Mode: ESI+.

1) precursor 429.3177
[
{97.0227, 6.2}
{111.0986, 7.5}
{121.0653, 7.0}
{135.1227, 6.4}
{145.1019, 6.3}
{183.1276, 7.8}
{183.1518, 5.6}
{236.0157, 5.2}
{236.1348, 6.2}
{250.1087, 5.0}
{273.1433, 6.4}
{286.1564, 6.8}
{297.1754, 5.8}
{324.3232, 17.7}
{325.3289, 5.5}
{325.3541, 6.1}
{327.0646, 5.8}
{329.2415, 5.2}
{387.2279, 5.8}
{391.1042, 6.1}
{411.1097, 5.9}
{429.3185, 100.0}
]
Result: Fragments with one fitting formula: 145.1019 C11H13+, 121.0653 C8H9O+. No formula scored well. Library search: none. Elutes at 466 s.

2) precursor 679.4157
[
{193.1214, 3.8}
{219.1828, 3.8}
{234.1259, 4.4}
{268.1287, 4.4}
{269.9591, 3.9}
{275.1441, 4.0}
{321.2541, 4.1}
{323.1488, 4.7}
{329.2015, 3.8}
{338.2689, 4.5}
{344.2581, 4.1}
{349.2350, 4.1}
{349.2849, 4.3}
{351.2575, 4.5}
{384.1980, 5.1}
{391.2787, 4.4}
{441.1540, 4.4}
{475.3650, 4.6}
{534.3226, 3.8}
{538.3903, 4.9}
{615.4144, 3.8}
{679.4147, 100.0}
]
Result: Tentative composition C39H60NaO8+. Another ion of the same compound would help confirm this. Elutes at 516 s.

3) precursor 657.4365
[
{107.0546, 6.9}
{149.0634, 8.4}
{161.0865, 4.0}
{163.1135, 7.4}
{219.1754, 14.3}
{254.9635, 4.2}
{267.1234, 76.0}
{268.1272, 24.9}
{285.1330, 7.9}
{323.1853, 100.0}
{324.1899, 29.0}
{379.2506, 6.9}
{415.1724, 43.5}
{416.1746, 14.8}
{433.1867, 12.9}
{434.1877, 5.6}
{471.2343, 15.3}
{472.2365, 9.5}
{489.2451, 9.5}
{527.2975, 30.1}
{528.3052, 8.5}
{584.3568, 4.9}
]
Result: Tentative composition C39H61O8+. Another ion of the same compound would help confirm this. (p = 0.65). Elutes at 517 s.
Peaks:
m/z 219.1754 C15H23O+
m/z 267.1234 C14H19O5+
m/z 285.1330 C14H21O6+
m/z 323.1853 C18H27O5+
m/z 433.1867 C23H29O8+

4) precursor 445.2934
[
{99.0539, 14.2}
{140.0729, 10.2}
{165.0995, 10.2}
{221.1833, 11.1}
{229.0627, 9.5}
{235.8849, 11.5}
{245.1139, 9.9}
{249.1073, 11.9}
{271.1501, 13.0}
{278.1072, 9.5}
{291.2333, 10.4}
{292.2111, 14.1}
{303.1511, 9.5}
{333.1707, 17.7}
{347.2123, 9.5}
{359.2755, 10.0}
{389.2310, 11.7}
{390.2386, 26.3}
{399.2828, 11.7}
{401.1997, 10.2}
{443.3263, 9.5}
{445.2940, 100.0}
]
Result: Tentative composition C25H42NaO5+. Another ion of the same compound would help confirm this. Elutes at 545 s.

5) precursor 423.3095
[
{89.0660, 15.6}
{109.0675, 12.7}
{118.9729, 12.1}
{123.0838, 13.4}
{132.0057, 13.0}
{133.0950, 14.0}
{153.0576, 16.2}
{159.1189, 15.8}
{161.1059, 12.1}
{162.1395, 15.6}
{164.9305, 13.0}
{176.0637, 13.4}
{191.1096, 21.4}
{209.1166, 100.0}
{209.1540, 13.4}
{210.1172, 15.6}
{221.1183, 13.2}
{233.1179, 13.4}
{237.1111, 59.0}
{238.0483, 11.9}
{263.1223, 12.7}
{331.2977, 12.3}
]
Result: Tentative composition C25H43O5+. Some main peaks are unassigned, so the spectrum may be mixed. Elutes at 546 s.

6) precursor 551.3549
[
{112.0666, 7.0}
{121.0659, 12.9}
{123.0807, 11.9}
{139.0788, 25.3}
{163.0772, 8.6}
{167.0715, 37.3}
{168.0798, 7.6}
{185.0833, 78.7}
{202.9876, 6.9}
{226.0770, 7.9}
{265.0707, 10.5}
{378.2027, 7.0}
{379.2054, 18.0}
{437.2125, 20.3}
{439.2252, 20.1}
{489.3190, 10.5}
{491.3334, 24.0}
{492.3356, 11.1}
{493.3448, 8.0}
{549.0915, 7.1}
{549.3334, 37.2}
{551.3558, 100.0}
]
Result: Losses from the precursor: C2H4O2 to 491.3334. Fragments with one fitting formula: 123.0807 C8H11O+. No formula scored well. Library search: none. Elutes at 573 s.

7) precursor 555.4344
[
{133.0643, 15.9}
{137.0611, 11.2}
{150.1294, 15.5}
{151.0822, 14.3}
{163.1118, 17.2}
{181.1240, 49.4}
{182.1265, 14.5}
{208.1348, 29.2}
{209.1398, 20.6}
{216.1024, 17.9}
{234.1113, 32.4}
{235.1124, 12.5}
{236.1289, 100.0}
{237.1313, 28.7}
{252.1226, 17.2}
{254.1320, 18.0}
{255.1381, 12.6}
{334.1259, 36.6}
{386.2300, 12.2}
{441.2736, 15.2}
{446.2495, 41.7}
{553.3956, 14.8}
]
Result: Fragments with one fitting formula: 163.1118 C11H15O+. No formula scored well. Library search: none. Elutes at 587 s.

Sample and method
Organism or sample type: Mus musculus
MS platform: maXis
Run details: blank or medium control
This injection: extract: methanol-water (7:3); material: duodenum tissue; method: C18 reverse phase, ESI positive, maXis impact HD
Dataset: GF vs. SPF Mouse Duodenum
MassIVE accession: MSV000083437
